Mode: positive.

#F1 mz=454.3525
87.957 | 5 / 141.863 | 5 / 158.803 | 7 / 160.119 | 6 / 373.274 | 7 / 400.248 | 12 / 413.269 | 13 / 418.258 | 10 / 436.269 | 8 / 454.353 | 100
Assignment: Tentative composition C26H48NO5+. A better scan would help confirm this. Elutes at 306 s.

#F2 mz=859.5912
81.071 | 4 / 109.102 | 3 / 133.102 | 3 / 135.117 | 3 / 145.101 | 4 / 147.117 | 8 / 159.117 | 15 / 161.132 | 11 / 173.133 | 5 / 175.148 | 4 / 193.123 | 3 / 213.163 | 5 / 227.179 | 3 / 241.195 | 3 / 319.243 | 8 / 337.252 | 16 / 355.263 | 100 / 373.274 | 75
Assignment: By mass alone: 161.132 C12H17+, 159.117 C12H15+, 147.117 C11H15+. Formula: undetermined. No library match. Elutes at 308 s.

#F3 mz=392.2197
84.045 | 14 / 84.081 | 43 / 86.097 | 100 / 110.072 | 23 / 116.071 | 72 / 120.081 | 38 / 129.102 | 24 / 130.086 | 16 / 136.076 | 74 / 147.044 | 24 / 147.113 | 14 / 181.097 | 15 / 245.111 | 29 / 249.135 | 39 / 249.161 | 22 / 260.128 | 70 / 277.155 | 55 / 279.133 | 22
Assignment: C20H30N3O5+; most likely C20H29N3O5 as [M+H]+. No structure assigned. Likely class: Carboxylic acids and derivatives. Elutes at 20 s.
Structure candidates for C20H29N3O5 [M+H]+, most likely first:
8% Leu-Tyr-Pro, CC(C)CC(N)C(=O)NC(Cc1ccc(O)cc1)C(=O)N1CCCC1C(=O)O
5% Ile-Tyr-Pro, CCC(C)C(N)C(=O)NC(Cc1ccc(O)cc1)C(=O)N1CCCC1C(=O)O
4% Tyr-Ile-Pro, CCC(C)C(NC(=O)C(N)Cc1ccc(O)cc1)C(=O)N1CCCC1C(=O)O
4% Tyr-Leu-Pro, CC(C)CC(NC(=O)C(N)Cc1ccc(O)cc1)C(=O)N1CCCC1C(=O)O
3% NCCCCCC(=O)NC(Cc1ccc(O)cc1)C(=O)N1CCCC1C(=O)O (in silico)
76% something else

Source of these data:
Organism: Mus musculus
Instrument: Q Exactive
Preparation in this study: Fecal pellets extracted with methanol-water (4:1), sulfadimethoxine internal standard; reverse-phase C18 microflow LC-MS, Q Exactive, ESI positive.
Treatment: iron-deficient diet
Extract: methanol-water (4:1)
Method: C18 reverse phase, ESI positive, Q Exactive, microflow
Material: feces
Time: day 61
Health: healthy
Dataset: 09182020 Mouse diet study microflow
Tags: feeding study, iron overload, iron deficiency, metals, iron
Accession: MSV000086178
